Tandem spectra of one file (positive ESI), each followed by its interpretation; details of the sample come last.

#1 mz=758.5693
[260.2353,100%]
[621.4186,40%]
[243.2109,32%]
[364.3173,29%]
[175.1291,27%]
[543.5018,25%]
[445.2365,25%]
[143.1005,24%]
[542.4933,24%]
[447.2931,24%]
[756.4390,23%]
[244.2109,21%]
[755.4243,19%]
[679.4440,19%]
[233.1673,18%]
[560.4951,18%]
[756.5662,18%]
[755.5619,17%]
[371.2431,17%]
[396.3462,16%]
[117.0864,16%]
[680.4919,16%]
Ion formula C42H81NO8P+; adduct and structure open. This scan alone may not settle the call. Eluted at 9.3 min.

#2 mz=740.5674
[311.2941,100%] "C20H39O2+"
[260.2342,47%]
[312.2960,19%]
[261.2357,18%]
[300.2892,16%] "C18H38NO2+"
[278.2430,16%]
[133.0829,15%]
[561.5127,10%] "C36H67NO3+•"
[738.5679,10%]
[243.2081,10%]
[95.0812,10%]
[560.5052,9%]
[451.2388,9%]
[542.4842,9%]
[233.1682,8%]
[175.0918,8%]
[134.0840,7%]
[737.4915,7%]
[122.0577,7%]
[396.3459,6%] "C24H46NO3+"
[191.1818,6%]
[215.1719,6%]
Tentative composition C42H78NO9+. This scan alone may not settle the call. Eluted at 9.3 min.

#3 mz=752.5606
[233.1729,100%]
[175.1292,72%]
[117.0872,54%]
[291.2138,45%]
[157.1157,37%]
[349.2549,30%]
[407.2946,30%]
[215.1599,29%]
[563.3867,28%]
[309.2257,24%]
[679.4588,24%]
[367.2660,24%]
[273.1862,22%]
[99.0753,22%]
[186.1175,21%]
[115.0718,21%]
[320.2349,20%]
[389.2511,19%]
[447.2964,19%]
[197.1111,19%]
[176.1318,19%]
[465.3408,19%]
Tentative composition C43H79NO7P+. This scan alone may not settle the call. Eluted at 9.4 min.

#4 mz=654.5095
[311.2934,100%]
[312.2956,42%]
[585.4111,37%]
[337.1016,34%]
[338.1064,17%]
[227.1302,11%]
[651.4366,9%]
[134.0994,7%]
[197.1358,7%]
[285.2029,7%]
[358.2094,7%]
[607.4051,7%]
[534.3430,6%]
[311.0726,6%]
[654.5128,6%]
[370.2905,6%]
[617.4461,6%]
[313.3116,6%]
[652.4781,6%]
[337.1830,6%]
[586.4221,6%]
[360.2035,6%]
Tentative composition C34H72NO10+. This scan alone may not settle the call. Eluted at 9.4 min.

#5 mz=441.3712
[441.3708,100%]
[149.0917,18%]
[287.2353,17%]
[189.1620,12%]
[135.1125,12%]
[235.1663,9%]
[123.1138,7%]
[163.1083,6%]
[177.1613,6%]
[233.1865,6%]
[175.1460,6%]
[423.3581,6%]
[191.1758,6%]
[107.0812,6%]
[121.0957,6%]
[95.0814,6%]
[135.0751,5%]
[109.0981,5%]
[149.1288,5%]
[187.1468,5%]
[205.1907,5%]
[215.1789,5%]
Ion formula C30H49O2+; adduct and structure open. This scan alone may not settle the call. Eluted at 9.4 min.

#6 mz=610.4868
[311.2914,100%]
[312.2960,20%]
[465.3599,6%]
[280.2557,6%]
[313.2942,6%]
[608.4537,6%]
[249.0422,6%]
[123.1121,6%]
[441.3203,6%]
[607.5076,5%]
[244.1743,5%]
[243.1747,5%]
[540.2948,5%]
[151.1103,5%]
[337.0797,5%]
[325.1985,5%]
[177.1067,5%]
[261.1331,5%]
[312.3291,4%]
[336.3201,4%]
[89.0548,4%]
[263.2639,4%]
Ion formula C32H68NO9+; adduct and structure open. This scan alone may not settle the call. Eluted at 9.4 min.

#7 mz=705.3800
[705.3823,100%] "precursor"
[361.1608,19%] "C18H26NaO6+"
[476.2363,12%] "C24H37NaO8+•"
[365.1338,10%]
[447.1964,9%] "C22H32NaO8+"
[477.2445,8%]
[649.3167,8%] "C32H50NaO12+"
[703.5231,7%]
[703.5629,5%]
[703.4556,5%]
[702.5259,4%]
[138.0902,4%]
[321.0579,4%]
[605.3361,3%]
[447.1597,3%] "C21H28NaO9+"
[293.2063,3%] "C16H30NaO3+"
[186.1179,3%]
[635.2971,3%]
[702.9553,3%]
[111.1142,3%]
[163.0749,3%] "C10H11O2+"
[305.0996,2%]
Tentative composition C36H58NaO12+. Eluted at 9.4 min.

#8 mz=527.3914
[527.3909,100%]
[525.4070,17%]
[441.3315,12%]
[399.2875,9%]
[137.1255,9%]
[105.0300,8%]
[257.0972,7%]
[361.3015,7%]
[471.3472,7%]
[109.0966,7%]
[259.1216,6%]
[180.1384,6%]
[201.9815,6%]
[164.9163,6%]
Tentative composition C28H56NaO7+. Another ion of the same compound would help confirm this. Eluted at 9.5 min.

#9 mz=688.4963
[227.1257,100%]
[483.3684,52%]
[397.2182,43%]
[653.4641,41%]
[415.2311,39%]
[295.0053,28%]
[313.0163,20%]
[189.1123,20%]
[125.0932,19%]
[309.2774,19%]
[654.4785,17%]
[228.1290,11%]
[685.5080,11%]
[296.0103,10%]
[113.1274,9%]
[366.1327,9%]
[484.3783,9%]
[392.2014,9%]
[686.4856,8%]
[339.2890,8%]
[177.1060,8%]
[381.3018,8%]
Ion formula C37H70NO10+; adduct and structure open. This scan alone may not settle the call. Eluted at 9.5 min.

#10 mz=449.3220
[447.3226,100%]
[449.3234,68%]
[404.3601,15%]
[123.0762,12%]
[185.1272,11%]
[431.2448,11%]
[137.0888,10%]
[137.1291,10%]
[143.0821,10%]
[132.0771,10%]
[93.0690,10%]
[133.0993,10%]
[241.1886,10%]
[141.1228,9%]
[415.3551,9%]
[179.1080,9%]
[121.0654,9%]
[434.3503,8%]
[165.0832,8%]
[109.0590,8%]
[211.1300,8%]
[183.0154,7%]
Tentative composition C25H46NaO5+. Another ion of the same compound would help confirm this. Much of the strong signal is not assigned to this ion. Eluted at 9.6 min.

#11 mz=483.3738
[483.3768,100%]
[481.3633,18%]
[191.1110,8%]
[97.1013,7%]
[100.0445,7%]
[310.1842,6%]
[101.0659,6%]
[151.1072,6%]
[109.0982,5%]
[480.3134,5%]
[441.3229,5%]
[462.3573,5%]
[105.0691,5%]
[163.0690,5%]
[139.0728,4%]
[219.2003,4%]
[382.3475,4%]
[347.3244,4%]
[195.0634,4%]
By mass alone: 151.1072 C5H15N2O3+, 105.0691 C8H9+, 97.1013 C7H13+. Eluted at 9.6 min.

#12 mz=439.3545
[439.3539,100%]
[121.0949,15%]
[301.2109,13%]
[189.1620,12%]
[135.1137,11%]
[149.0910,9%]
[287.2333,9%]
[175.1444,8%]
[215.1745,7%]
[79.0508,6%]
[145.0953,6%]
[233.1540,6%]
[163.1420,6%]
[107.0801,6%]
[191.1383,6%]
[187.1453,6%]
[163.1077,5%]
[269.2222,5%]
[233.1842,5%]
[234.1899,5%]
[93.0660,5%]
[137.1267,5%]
Tentative composition C30H47O2+. Eluted at 9.6 min.

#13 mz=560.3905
[388.2434,100%] "C21H35NNaO4+"
[560.3894,85%] "precursor"
[500.3682,74%] "C29H51NNaO4+"
[448.2631,54%]
[305.1707,52%] "C16H26NaO4+"
[254.1367,51%]
[190.1191,40%] "C10H17NNaO+"
[236.1251,38%] "C11H19NNaO3+"
[208.1301,29%] "C10H19NNaO2+"
[255.2271,27%]
[501.3747,24%]
[389.2443,23%]
[163.1079,21%] "C9H16NaO+"
[276.1221,17%] "C15H18NO4+"
[386.2242,14%]
[179.0657,13%]
[162.1236,13%]
[558.4421,13%]
[181.1208,13%] "C11H17O2+"
[197.0759,13%]
[558.3756,11%]
[218.1227,10%]
Ion C31H55NNaO6+, likely [M+Na]+ of C31H55NO6; structure open. Eluted at 9.6 min.

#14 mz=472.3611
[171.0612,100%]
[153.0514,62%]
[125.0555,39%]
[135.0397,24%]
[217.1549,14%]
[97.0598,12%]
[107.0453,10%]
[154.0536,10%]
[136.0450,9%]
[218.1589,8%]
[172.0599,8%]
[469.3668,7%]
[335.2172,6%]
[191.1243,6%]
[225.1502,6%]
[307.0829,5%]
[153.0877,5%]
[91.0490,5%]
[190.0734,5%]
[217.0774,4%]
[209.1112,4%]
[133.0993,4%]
Tentative composition C26H50NO6+. Another ion of the same compound would help confirm this. Much of the strong signal is not assigned to this ion. Eluted at 9.6 min.

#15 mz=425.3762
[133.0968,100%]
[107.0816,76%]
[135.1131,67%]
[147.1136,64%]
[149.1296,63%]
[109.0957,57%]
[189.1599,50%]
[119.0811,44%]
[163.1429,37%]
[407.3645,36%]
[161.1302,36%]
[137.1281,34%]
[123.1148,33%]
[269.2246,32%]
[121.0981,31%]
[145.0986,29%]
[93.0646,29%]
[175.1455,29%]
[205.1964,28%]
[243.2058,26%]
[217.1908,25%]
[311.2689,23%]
Ion formula C30H49O+; adduct and structure open. Much of the strong signal is not assigned to this ion. Eluted at 9.6 min.

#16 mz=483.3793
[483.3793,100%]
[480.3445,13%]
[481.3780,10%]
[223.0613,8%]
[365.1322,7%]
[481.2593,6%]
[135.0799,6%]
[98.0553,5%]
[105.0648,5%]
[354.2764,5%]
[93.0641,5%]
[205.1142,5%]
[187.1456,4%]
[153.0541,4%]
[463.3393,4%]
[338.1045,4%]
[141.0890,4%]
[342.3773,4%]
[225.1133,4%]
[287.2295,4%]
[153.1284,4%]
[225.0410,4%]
Tentative composition C30H52NaO3+. This scan alone may not settle the call. Eluted at 9.6 min.

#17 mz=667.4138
[599.4254,100%]
[600.4276,31%]
[665.4815,19%]
[665.4476,18%]
[621.4089,18%] "C37H58NaO6+"
[601.4351,15%]
[622.4178,13%] "C37H59NaO6+•"
[325.1984,8%]
[664.4721,7%]
[325.3047,6%]
[133.0807,6%]
[665.5395,6%]
[149.1301,6%]
[664.4148,6%]
[365.1273,6%]
[125.0406,6%]
[233.1307,5%] "C18H17+"
[135.1017,5%] "C6H15O3+"
[177.1055,4%]
[374.3054,4%]
[647.4834,4%]
[335.1588,4%]
Tentative composition C38H60NaO8+. This scan alone may not settle the call. Eluted at 9.7 min.

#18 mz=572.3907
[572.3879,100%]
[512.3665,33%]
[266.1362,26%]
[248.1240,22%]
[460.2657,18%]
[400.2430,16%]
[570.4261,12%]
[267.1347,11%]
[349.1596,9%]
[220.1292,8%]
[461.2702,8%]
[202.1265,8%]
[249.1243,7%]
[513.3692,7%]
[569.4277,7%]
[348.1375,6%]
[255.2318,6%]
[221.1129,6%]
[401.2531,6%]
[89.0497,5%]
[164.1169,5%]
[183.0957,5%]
By mass alone: 164.1169 C9H14N3+. Eluted at 9.8 min.

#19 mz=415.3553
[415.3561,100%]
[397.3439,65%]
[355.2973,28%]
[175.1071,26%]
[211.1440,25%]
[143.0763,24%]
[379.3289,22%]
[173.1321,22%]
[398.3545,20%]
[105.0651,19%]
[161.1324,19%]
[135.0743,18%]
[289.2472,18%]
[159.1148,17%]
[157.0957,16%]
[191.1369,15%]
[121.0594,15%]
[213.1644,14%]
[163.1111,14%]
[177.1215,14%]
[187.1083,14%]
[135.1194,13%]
Ion formula C28H47O2+; adduct and structure open. Much of the strong signal is not assigned to this ion. Eluted at 9.8 min.

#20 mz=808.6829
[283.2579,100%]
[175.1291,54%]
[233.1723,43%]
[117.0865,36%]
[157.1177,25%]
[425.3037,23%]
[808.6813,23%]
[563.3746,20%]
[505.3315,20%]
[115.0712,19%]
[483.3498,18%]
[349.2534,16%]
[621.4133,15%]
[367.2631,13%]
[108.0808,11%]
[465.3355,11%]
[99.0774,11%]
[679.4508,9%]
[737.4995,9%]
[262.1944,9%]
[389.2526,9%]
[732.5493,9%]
Tentative composition C45H94NO10+. This scan alone may not settle the call. Much of the strong signal is not assigned to this ion. Eluted at 9.8 min.

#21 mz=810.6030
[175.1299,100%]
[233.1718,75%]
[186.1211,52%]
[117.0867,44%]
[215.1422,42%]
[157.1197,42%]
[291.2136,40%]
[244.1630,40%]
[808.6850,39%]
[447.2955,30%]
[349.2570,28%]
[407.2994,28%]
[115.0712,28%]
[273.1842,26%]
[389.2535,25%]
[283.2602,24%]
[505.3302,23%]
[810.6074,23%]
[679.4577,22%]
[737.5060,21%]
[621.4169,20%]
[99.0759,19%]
Tentative composition C46H85NO8P+. This scan alone may not settle the call. Eluted at 9.9 min.

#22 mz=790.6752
[309.2773,100%] "C20H37O2+"
[310.2761,22%]
[365.1332,14%]
[121.0939,10%]
[790.6784,10%] "precursor"
[377.3262,10%] "C21H45O5+"
[445.2247,9%]
[184.0708,9%]
[507.3486,7%] "C26H51O9+"
[283.1840,7%]
[311.2932,7%] "C20H39O2+"
[177.1109,7%]
[295.1163,7%]
[163.0805,6%]
[125.0897,6%]
[393.3419,6%]
[280.1735,6%] "C12H26NO6+"
[787.5483,6%]
[392.2127,6%]
[730.5187,6%]
[345.1827,5%]
[225.1617,5%]
Tentative composition C45H92NO9+. This scan alone may not settle the call. Eluted at 9.9 min.

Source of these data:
Organism: Homo sapiens
MS platform: maXis
Study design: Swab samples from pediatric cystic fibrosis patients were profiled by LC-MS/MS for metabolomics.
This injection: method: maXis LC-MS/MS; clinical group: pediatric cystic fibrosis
Study: Pediatric CF samples
